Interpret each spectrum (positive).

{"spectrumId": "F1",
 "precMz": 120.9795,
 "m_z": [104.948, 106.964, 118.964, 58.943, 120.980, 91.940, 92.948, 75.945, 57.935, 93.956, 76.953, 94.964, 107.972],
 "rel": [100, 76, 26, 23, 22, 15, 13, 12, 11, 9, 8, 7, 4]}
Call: Reads as inorganic or metal-containing ion. Confidence 0.80. tR 22.0 min.

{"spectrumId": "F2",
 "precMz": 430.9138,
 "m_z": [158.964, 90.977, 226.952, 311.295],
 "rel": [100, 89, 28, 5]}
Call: Reads as salt cluster ion (C6H6O12Na7+). Confidence 0.84. tR 22.3 min.

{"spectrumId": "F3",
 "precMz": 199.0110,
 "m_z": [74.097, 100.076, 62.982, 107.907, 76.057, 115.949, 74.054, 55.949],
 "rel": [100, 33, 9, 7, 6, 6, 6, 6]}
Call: Reads as inorganic or metal-containing ion. This scan alone may not settle the call. Confidence 0.78. tR 22.2 min.

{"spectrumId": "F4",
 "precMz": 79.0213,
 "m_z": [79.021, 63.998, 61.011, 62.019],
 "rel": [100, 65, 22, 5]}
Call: Dimethyl sulfoxide, C[S+](C)[O-]; C2H6OS, [M+H]+. No standard was run. Confidence 0.90. tR 22.3 min.
Ranked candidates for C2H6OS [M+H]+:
- Dimethyl sulfoxide, C[S+](C)[O-], p=0.90
- other, p=0.10
Fragment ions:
- m/z 61.011 C2H5S+ (loss of H2O)
- m/z 79.021 C2H7OS+ (precursor)

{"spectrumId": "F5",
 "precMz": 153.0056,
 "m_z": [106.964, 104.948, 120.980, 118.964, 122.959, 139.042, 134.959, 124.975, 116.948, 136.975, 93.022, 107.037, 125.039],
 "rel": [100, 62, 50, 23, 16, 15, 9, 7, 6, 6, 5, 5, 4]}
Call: Reads as inorganic or metal-containing ion. Confidence 0.80. tR 22.1 min.

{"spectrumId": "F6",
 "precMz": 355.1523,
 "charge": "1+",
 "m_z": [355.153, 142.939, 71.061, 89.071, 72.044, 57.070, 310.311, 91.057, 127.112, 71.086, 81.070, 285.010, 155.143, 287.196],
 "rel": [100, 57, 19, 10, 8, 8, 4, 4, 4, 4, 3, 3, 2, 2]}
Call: Small ions: 127.112 C8H15O+, 89.071 C3H9N2O+, 81.070 C6H9+, 72.044 C3H6NO+, 71.086 C5H11+, 71.061 C3H7N2+, 57.070 C4H9+. No formula scored well. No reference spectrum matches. tR 22.2 min.

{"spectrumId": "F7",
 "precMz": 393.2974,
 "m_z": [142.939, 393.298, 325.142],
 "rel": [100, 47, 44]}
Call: Ion formula probably C22H42NaO4+. Much of the strong signal is not assigned to this ion. tR 22.1 min.

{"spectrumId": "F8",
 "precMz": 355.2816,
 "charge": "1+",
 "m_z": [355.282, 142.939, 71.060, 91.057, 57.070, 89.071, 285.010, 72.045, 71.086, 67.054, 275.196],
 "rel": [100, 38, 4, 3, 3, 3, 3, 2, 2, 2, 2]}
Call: Small ions: 89.071 C3H9N2O+, 72.045 C3H6NO+, 71.060 C3H7N2+, 57.070 C4H9+. No formula scored well. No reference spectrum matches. tR 22.2 min.

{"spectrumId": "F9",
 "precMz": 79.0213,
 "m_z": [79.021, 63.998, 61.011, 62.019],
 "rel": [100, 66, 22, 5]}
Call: Dimethyl sulfoxide, C[S+](C)[O-]; C2H6OS, [M+H]+. No standard was run. Confidence 0.90. tR 22.2 min.
Ranked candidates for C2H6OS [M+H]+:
- Dimethyl sulfoxide, C[S+](C)[O-], p=0.90
- other, p=0.10
Fragment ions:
- m/z 61.011 C2H5S+ (loss of H2O)
- m/z 79.021 C2H7OS+ (precursor)

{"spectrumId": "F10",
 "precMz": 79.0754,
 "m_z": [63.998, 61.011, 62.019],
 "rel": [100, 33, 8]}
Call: Ion formula probably C3H11O2+. This ion alone may not settle the call. tR 22.1 min.

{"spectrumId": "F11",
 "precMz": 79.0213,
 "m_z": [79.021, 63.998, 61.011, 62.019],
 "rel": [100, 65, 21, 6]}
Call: Dimethyl sulfoxide, C[S+](C)[O-]; C2H6OS, [M+H]+. No standard was run. Confidence 0.90. tR 22.0 min.
Ranked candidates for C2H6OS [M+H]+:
- Dimethyl sulfoxide, C[S+](C)[O-], p=0.90
- other, p=0.10
Fragment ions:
- m/z 61.011 C2H5S+ (loss of H2O)
- m/z 79.021 C2H7OS+ (precursor)

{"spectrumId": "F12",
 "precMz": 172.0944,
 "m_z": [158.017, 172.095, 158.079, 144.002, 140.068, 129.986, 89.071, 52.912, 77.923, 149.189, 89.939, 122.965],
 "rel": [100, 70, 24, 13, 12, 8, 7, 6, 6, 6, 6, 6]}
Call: Reads as magnesium adduct ion (MgC7H16O3+). Confidence 0.76. tR 22.0 min.

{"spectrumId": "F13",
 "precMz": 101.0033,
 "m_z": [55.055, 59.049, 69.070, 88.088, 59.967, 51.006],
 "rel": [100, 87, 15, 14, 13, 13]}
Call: Ion formula C2H6NaOS+; adduct and structure open. This ion alone may not settle the call. tR 22.3 min.

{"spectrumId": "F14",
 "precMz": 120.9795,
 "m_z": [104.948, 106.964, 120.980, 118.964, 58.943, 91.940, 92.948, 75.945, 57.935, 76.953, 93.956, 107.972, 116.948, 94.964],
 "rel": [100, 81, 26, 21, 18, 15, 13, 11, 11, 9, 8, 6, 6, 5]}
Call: Reads as inorganic or metal-containing ion. Confidence 0.80. tR 22.4 min.

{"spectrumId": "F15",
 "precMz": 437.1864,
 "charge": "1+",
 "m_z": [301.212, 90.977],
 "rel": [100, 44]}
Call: Tentative formulas, best first: C18H34N2O6PS+, score 0.09. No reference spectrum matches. tR 22.4 min.

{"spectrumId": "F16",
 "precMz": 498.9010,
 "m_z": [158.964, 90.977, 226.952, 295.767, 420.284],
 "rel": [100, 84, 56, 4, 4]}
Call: Reads as salt cluster ion (C7H3O10F6Na6+). Confidence 0.96. tR 22.1 min.

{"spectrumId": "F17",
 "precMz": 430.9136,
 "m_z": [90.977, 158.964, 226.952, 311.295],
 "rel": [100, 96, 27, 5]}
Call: Reads as salt cluster ion (C6H6O12Na7+). Confidence 0.84. tR 22.0 min.

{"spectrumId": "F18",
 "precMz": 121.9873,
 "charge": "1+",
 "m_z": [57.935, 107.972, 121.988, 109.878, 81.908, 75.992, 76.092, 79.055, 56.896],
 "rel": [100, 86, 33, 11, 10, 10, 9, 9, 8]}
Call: Reads as inorganic or metal-containing ion. This scan alone may not settle the call. Confidence 0.78. tR 22.2 min.

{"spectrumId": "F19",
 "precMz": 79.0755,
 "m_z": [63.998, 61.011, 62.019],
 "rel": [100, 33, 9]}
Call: Ion formula probably C3H11O2+. This ion alone may not settle the call. tR 22.0 min.

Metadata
Instrument: Q Exactive HF
Preparation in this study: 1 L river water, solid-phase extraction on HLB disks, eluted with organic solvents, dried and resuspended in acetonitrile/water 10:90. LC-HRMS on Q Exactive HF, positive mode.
Material: river surface water
Extract: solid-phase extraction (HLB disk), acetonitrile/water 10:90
Method: LC-HRMS Q Exactive HF, positive mode
Setting: river, Luxembourg monitoring
Dataset: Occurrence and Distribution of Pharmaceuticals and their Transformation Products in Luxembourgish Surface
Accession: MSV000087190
